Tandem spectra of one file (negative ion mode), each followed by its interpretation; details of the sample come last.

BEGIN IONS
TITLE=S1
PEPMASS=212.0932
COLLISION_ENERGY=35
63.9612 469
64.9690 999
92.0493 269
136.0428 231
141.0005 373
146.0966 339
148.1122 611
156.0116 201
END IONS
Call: Low-mass fragments fit 148.1122 C10H14N-, 146.0966 C10H12N-, 92.0493 C6H6N-. No confident formula. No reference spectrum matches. The spectrum may be mixed. RT = 12.9 min

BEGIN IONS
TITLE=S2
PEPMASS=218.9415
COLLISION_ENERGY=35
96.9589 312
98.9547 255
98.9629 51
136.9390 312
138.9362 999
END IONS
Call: Reads as inorganic or metal-containing ion. RT = 14.7 min

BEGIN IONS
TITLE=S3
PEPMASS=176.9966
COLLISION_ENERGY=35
96.9588 999 HO4S- loss of C4H4N2
END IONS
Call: Ion C4H5N2O4S-, likely [M-H]- of C4H6N2O4S; structure open. The spectrum may be mixed. RT = 14.6 min.
Candidates for C4H6N2O4S [M-H]-, with the chance of each: O=S(=O)(O)OCc1cnc[nH]1 (in silico): 22%; something else: 78%

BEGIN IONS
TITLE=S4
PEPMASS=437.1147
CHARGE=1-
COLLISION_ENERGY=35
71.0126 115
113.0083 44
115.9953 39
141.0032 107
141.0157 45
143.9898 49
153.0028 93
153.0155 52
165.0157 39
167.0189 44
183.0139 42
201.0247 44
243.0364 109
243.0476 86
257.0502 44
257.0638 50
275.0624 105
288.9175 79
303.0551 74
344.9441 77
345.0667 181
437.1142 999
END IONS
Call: Losses from the precursor: C6H12O6 to 257.0502, C12H20O10 to 113.0083. Low-mass fragments fit 71.0126 C3H3O2-. No confident formula. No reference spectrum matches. RT = 12.9 min

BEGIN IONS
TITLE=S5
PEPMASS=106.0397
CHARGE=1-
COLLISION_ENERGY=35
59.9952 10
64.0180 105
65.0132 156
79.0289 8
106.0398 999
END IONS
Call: Low-mass fragments fit 79.0289 C4H3N2-, 64.0180 C4H2N-. No confident formula. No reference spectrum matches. RT = 16.0 min

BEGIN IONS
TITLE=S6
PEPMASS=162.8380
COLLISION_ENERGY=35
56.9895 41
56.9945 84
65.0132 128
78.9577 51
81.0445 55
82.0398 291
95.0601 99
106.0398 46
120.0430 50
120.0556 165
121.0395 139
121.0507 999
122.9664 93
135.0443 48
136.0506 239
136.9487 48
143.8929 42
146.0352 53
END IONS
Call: No confident formula. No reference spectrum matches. RT = 14.2 min

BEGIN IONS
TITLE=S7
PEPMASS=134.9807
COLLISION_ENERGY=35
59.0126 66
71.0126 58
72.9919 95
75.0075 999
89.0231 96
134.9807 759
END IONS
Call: No confident formula. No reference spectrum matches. The spectrum may be mixed. RT = 13.6 min

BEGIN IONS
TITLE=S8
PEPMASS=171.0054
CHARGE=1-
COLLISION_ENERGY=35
78.9578 999 O3P- loss of C3H8O3
96.9683 73 H2O4P- loss of C3H6O2
144.0557 40
171.0056 156 precursor
END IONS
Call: Tentatively Glycerol 3-phosphate, O=P(O)(O)OCC(O)CO (C3H9O6P, [M-H]-). RT = 14.2 min.
Candidates for C3H9O6P [M-H]-, with the chance of each: Glycerol 3-phosphate, O=P(O)(O)OCC(O)CO: 53%; Glycerol 2-phosphate, O=P(O)(O)OC(CO)CO: 13%; something else: 34%

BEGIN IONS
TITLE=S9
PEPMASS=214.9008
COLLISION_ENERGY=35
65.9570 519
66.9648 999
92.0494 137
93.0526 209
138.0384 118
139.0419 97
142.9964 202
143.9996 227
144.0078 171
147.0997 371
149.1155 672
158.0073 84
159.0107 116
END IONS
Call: No confident formula. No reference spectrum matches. The spectrum may be mixed. RT = 14.7 min

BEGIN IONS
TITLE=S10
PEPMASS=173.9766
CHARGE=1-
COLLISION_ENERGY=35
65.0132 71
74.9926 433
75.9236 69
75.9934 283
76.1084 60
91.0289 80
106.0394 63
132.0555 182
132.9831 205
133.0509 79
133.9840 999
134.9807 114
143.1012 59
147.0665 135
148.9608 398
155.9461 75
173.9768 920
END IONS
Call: No confident formula. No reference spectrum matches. RT = 14.3 min

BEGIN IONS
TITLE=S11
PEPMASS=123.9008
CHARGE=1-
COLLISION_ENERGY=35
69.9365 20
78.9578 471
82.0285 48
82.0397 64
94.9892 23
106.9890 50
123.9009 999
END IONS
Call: No confident formula. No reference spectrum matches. The spectrum may be mixed. RT = 14.0 min

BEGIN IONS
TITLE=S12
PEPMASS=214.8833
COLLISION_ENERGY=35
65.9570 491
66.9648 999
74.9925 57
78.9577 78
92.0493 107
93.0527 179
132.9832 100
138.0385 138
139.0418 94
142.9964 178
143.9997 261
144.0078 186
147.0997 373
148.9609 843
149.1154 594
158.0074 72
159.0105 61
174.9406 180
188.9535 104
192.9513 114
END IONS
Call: No confident formula. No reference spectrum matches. RT = 13.1 min

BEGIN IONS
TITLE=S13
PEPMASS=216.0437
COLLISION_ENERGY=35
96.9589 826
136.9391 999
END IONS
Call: Reads as inorganic or metal-containing ion. RT = 14.7 min

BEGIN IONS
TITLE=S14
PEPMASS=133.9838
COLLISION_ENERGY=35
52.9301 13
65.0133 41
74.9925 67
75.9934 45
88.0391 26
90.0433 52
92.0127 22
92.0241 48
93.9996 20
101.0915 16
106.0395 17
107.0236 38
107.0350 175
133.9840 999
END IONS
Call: No confident formula. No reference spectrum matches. The spectrum may be mixed. RT = 12.7 min

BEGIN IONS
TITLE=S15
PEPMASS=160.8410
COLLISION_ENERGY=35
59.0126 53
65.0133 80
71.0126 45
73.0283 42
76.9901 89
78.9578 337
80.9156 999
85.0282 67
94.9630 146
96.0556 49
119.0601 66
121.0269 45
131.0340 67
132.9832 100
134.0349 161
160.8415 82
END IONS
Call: No confident formula. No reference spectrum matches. RT = 14.2 min

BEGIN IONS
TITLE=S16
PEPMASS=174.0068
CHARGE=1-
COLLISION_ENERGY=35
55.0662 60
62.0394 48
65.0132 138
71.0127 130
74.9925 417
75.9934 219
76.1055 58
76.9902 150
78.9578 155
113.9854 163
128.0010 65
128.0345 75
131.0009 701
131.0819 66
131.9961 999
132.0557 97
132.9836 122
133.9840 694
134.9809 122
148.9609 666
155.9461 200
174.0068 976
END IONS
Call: Losses from the precursor: C2H2O to 131.9961, HNCO to 131.0009, C2H4O2 to 113.9854. Low-mass fragments fit 71.0127 C3H3O2-. No confident formula. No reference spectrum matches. RT = 12.8 min

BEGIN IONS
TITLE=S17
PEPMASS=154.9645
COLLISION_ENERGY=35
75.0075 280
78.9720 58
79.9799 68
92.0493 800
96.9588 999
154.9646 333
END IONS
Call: Losses from the precursor: SO3 to 75.0075. Low-mass fragments fit 75.0075 C2H3O3-. No confident formula. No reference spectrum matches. RT = 14.9 min

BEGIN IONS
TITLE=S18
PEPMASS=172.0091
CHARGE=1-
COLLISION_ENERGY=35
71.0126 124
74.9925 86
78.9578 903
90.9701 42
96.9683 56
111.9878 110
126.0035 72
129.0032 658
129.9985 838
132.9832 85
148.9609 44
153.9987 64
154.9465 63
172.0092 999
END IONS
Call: The ion is C3H8O6P-. The selected precursor is its M+1 isotope peak. RT = 12.8 min

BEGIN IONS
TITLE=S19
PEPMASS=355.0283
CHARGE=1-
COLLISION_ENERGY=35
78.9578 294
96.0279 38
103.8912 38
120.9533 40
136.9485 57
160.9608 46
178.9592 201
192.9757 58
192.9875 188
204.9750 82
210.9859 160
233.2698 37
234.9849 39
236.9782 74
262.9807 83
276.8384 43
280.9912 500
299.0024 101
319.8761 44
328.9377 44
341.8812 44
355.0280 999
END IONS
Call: Reads as inorganic or metal-containing ion. RT = 13.2 min

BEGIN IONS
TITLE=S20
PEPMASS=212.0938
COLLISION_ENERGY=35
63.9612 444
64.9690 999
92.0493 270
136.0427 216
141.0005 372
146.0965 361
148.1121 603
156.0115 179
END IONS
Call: Low-mass fragments fit 148.1121 C10H14N-, 146.0965 C10H12N-, 92.0493 C6H6N-. No confident formula. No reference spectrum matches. The spectrum may be mixed. RT = 16.1 min

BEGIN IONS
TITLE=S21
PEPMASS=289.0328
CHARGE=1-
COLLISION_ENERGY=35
78.9577 261 O3P-
96.9683 999 H2O4P-
138.9790 45 C2H4O5P-
199.0005 95
206.9517 46 CH4O10P- loss of C6H10
222.9294 44
248.9651 62
289.0329 144 precursor
END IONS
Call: Tentatively Sedoheptulose 7-phosphate, O=C(CO)C(O)C(O)C(O)C(O)COP(=O)(O)O (C7H15O10P, [M-H]-). Likely class: Organooxygen compounds. RT = 13.6 min.
Candidates for C7H15O10P [M-H]-, with the chance of each: Sedoheptulose 7-phosphate, O=C(CO)C(O)C(O)C(O)C(O)COP(=O)(O)O: 54%; O=P(O)(O)OCC1OC(O)(CO)C(O)C(O)C1O: 5%; something else: 41%

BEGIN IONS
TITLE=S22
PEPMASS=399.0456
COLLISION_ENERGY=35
78.9578 879 O3P-
96.9683 52 H2O4P-
152.9948 124 C3H6O5P-
171.0055 999 C3H8O6P-
227.0320 48
245.0429 44
399.0460 410 precursor
END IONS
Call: Tentatively bis(glycerophospho)glycerol, O=P(O)(OCC(O)CO)OCC(O)COP(=O)(O)OCC(O)CO (C9H22O13P2, [M-H]-). RT = 12.9 min.
Candidates for C9H22O13P2 [M-H]-, with the chance of each: bis(glycerophospho)glycerol, O=P(O)(OCC(O)CO)OCC(O)COP(=O)(O)OCC(O)CO: 68%; O=P(O)(OCC(O)CO)OP(=O)(OCC(O)CO)OCC(O)CO: 6%; something else: 26%

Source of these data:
Instrument: Q Exactive
Study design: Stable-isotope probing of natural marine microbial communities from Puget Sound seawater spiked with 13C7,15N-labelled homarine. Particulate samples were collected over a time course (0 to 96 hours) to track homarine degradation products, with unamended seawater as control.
Material: marine particulate matter on filter
Treatment: 13C7,15N-labelled homarine
Method: HILIC negative mode DDA
Latitude and longitude as deposited: 48.15 N, 123.01 W
Setting: Puget Sound seawater, 8 m depth, summer
Time: 96 hours
Dose: 90 nM
Data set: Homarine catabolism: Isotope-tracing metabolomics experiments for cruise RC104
